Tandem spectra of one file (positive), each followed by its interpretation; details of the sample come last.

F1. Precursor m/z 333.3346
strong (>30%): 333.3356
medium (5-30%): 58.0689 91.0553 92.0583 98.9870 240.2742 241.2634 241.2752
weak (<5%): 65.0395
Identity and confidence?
[M]+ of C23H42N; probably Benzyl-dimethyl-tetradecylammonium, CCCCCCCCCCCCCC[N+](C)(C)Cc1ccccc1 or a near isomer. What was isolated is the M+1 isotope of that ion. (p = 0.88). Elutes at 31.2 min.

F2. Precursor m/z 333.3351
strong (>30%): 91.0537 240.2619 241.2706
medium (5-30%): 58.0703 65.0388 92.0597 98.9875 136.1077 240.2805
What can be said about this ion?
Ion formula C23H42N+; adduct and structure open. What was isolated is the M+1 isotope of that ion. Elutes at 31.2 min.

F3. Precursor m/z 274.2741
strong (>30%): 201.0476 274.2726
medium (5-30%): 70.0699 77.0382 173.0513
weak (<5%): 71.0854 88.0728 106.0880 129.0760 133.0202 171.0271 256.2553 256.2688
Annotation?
Ion formula probably C16H36NO2+. Elutes at 31.2 min.

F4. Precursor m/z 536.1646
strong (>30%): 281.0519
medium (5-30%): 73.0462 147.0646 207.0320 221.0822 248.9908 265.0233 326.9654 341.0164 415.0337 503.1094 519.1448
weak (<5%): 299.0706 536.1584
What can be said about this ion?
Likely siloxane background ion. (p = 0.95). Elutes at 31.2 min.

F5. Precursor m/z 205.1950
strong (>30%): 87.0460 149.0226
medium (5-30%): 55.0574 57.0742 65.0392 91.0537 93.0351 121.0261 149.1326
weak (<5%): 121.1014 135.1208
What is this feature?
Ion formula C15H25+; adduct and structure open. Some main peaks are unassigned, so the spectrum may be mixed. Elutes at 31.3 min.

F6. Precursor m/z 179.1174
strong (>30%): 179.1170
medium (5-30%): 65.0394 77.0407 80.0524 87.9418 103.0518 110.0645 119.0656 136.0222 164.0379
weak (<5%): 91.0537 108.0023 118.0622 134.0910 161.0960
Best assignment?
Small ions: 91.0537 C7H7+, 65.0394 C5H5+. Possible markers: 91.0537 (benzyl or tropylium). Elutes at 31.3 min.

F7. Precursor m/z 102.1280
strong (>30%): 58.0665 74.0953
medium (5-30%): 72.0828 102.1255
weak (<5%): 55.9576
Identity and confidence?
Ion formula C6H16N+; adduct and structure open. This scan alone may not settle the call. Elutes at 31.3 min.

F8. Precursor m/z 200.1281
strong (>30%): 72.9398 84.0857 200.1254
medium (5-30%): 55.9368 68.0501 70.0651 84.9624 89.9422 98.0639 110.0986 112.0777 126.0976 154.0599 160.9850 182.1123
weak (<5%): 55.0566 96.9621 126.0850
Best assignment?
Small ions: 70.0651 C4H8N+, 68.0501 C4H6N+. Possible markers: 70.0651 (proline immonium). Elutes at 31.3 min.

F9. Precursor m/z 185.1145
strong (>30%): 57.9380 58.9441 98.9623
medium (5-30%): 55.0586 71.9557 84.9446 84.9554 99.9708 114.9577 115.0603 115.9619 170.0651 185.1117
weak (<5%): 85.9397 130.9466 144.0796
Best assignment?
Likely inorganic or metal-containing ion. (p = 0.80). Elutes at 31.3 min.

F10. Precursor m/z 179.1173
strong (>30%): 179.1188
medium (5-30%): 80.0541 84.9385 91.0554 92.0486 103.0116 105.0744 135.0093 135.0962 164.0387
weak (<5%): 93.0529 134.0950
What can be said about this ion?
Ion formula probably C10H15N2O+. Elutes at 31.4 min.

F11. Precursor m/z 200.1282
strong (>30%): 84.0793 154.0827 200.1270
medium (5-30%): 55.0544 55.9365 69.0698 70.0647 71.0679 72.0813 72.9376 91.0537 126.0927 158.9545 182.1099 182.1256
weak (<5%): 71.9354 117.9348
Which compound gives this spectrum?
Ion C10H18NO3+, likely [M+H]+ of C10H17NO3; structure open. Elutes at 31.4 min.

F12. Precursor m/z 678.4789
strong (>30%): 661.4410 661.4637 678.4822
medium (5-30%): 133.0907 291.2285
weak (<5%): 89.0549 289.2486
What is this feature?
Ion formula probably C35H68NO11+. This scan alone may not settle the call. Elutes at 31.6 min.

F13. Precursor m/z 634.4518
strong (>30%): 279.1629 [C19H21NO+•] 291.2184 [C15H31O5+] 291.2385 491.2868 [C24H43O10+ (C9H21N lost)] 617.3968 617.4388 617.4494
medium (5-30%): 89.0583 133.0797 147.0790 165.0970 177.1149 [C11H15NO+•]
Identity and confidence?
Ion formula C33H64NO10+; adduct and structure open. (p = 0.95). Elutes at 31.6 min.

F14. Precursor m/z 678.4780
strong (>30%): 678.4756 [C35H68NO11+ precursor]
medium (5-30%): 133.0855 [C6H13O3+] 247.2056 [C17H27O+] 291.2334 [C19H31O2+] 661.4473 [C35H65O11+ (NH3 lost)] 661.4649
weak (<5%): 89.0592 [C4H9O2+] 147.0815 [C10H11O+] 175.1059 177.1121 [C8H17O4+] 191.1103 209.1246 255.1569 273.2214 [C19H29O+] 335.2479 335.2627 [C24H33N+•] 403.2145 [C16H35O11+] 617.4307 [C33H61O10+ (C2H7NO lost)]
What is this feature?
Ion formula probably C35H68NO11+. This scan alone may not settle the call. (p = 0.72). Elutes at 31.7 min.
Candidates for C35H64O11 [M+NH4]+, with the chance of each: CCCCCCCCCc1ccc(OCCOCCOCCOCCOCCOCCOCCOCCOCCOCCO)cc1 32%; CCCCCCCCCc1ccccc1OCCOCCOCCOCCOCCOCCOCCOCCOCCOCCO 4%; none of these 64%

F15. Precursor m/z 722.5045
strong (>30%): 722.5045 [C37H72NO12+ precursor]
medium (5-30%): 247.1982 291.2292 705.4830 [C37H69O12+ (NH3 lost)]
weak (<5%): 71.0864 [C5H11+] 89.0641 133.0824 133.0904 135.0751 175.0921 177.1096 177.1241 209.1158 [C12H17O3+] 211.1236 235.1264 279.1490 309.1833 [C21H25O2+] 579.3492
What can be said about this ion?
Tentatively CCCCCCCCCc1ccc(OCCOCCOCCOCCOCCOCCOCCOCCOCCOCCOCCO)cc1 (C37H68O12, [M+NH4]+). This scan alone may not settle the call. (p = 0.70). Elutes at 31.7 min.
Candidates for C37H68O12 [M+NH4]+, with the chance of each: CCCCCCCCCc1ccc(OCCOCCOCCOCCOCCOCCOCCOCCOCCOCCOCCO)cc1 70%; none of these 30%

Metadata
Source given for the study: vinegar
MS platform: Agilent 5977B,  TripleTOF5600
Material: commercial vinegar
Project: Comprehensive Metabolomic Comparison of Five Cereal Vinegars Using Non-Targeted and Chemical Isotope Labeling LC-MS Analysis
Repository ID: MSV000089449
